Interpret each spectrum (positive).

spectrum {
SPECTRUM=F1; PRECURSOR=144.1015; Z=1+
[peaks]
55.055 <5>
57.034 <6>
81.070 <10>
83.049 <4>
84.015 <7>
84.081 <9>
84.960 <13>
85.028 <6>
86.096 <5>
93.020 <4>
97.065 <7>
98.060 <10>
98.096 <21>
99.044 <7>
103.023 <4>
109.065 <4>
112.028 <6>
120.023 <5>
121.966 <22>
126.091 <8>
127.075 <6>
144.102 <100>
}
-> Ion formula C7H14NO2+; adduct and structure open. RT = 78 s.
Assigned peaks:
- 55.055 = C4H7+ (C3H7NO2 lost)
- 57.034 = C3H5O+ (C4H9NO lost)
- 81.070 = C6H9+ (CH5NO2 lost)
- 83.049 = C5H7O+ (C2H7NO lost)
- 84.081 = C5H10N+ (C2H4O2 lost)
- 85.028 = C4H5O2+ (C3H9N lost)
- 86.096 = C5H12N+ (C2H2O2 lost)
- 97.065 = C6H9O+ (CH5NO lost)
- 98.060 = C5H8NO+ (C2H6O lost)
- 98.096 = C6H12N+ (CH2O2 lost)
- 99.044 = C5H7O2+ (C2H7N lost)
- 109.065 = C7H9O+ (H2O + NH3 lost)
- 126.091 = C7H12NO+ (H2O lost)
- 127.075 = C7H11O2+ (NH3 lost)
- 144.102 = C7H14NO2+ precursor

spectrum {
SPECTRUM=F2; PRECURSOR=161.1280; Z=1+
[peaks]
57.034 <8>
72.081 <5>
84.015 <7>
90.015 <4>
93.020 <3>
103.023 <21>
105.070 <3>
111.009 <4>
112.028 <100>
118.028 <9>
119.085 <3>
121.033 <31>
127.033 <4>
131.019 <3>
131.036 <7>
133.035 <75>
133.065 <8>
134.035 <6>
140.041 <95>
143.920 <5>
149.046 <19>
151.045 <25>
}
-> Tentative composition C7H17N2O2+. Another ion of the same compound would help confirm this. Some main peaks are unassigned, so the spectrum may be mixed. RT = 76 s

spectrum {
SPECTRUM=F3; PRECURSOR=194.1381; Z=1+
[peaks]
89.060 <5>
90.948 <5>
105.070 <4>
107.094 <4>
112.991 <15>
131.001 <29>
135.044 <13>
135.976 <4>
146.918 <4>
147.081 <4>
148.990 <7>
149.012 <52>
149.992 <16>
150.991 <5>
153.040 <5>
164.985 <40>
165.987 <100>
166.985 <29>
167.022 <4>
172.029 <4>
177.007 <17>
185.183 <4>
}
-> Tentative composition C8H20NO4+. Another ion of the same compound would help confirm this. Some main peaks are unassigned, so the spectrum may be mixed. RT = 73 s

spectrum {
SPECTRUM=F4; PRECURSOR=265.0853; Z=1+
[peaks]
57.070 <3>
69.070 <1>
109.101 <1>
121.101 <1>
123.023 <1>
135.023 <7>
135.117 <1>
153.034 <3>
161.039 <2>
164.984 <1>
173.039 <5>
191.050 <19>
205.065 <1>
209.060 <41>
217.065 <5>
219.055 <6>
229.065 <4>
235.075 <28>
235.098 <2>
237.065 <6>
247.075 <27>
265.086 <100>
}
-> Reads as calcium adduct ion (CaC12H16N3Na+). A better scan would help confirm this. RT = 71 s

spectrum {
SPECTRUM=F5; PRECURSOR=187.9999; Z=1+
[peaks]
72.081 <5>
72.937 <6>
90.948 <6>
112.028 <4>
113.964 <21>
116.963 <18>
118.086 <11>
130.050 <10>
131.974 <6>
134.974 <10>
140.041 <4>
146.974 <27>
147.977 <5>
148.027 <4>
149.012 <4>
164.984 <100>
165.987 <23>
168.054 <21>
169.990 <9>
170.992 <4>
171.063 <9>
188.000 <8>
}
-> Reads as iron adduct ion (FeC5H10NO3+). RT = 74 s

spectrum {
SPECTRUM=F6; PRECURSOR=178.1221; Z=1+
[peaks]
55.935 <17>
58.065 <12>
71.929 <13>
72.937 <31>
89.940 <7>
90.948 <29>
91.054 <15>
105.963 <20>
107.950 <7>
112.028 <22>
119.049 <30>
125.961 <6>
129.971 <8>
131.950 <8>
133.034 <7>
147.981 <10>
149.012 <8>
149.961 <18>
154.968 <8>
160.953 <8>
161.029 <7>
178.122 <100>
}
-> Tentative composition C11H16NO+. RT = 71 s

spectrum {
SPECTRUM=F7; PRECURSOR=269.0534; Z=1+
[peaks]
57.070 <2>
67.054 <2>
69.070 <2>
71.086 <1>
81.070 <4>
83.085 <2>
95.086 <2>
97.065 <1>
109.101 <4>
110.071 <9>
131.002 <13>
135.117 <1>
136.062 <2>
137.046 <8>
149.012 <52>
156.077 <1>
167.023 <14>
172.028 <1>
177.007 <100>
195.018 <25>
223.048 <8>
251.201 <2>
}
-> Reads as metal adduct ion. RT = 77 s

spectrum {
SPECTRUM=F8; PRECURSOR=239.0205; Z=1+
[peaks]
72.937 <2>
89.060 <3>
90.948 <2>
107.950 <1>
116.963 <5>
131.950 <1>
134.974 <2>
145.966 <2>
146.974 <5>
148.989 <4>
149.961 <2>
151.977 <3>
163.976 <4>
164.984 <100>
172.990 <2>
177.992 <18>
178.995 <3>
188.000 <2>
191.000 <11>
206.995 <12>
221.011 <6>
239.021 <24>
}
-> Reads as iron adduct ion (FeC6H15O6+). RT = 74 s

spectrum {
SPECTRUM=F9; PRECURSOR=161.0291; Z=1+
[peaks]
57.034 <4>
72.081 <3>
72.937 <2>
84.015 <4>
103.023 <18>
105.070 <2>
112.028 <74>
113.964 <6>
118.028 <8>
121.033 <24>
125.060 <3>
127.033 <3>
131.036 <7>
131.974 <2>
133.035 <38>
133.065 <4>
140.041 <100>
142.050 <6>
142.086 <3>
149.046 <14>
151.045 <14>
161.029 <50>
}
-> Reads as magnesium adduct ion (MgC5H8NO2Na+). RT = 73 s

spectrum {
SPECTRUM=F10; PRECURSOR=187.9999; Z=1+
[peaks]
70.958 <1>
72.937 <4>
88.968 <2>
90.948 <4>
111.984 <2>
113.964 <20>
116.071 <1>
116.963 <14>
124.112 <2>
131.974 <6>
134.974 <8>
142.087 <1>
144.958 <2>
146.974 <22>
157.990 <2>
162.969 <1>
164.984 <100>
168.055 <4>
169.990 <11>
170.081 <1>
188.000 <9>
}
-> Reads as inorganic or metal-containing ion. RT = 75 s

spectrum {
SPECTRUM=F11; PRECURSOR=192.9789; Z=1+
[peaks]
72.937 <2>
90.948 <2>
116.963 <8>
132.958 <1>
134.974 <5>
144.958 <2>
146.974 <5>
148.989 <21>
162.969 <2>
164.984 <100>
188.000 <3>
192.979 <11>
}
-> Reads as inorganic or metal-containing ion. RT = 77 s

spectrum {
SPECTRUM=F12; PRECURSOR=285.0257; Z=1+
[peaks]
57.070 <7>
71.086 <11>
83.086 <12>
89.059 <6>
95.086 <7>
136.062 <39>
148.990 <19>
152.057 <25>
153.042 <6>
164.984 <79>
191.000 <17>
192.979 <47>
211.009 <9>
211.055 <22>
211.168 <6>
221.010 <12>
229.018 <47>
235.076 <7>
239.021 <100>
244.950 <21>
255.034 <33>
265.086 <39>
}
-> Precursor loses CH2O2 to 239.021, CH2O2 + H2O to 221.010. By mass alone: 136.062 C5H6N5+, 89.059 C4H9O2+, 83.086 C6H11+, 71.086 C5H11+, 57.070 C4H9+. Formula: undetermined. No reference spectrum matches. RT = 77 s

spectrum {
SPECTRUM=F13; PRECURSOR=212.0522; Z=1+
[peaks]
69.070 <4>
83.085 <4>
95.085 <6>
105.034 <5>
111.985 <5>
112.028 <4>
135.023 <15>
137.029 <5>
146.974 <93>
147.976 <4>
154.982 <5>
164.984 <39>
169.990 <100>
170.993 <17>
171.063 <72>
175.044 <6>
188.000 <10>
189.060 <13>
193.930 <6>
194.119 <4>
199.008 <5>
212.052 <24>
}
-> Ion formula C7H11NNaO5+; adduct and structure open. Another ion of the same compound would help confirm this. Some main peaks are unassigned, so the spectrum may be mixed. RT = 72 s

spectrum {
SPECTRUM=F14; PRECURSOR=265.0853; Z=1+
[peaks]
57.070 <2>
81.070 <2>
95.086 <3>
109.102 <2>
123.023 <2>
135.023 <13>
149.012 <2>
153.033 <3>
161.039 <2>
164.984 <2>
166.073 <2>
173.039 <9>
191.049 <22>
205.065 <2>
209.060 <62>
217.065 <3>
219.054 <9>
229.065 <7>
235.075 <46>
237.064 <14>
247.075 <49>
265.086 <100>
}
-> Reads as calcium adduct ion (CaC12H16N3Na+). A better scan would help confirm this. RT = 77 s

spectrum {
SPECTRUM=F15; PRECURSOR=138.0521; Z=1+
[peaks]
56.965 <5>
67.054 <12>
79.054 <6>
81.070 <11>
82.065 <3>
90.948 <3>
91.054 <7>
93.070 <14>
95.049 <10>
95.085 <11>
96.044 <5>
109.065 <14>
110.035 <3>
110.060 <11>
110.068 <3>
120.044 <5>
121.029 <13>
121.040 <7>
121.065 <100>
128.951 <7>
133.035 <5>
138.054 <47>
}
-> Ion formula C5H9NNaO2+; adduct and structure open. Another ion of the same compound would help confirm this. RT = 77 s

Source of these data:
Species: Mandrillus sphinx
Instrument: Q Exactive
Preparation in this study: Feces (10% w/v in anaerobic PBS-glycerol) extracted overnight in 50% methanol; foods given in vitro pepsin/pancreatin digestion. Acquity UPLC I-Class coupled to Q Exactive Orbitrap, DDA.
Material: feces
Extract: 50% methanol
Method: LC-MS/MS, Q Exactive, DDA
Data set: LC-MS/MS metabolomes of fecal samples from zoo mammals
Keywords: Feces
Accession: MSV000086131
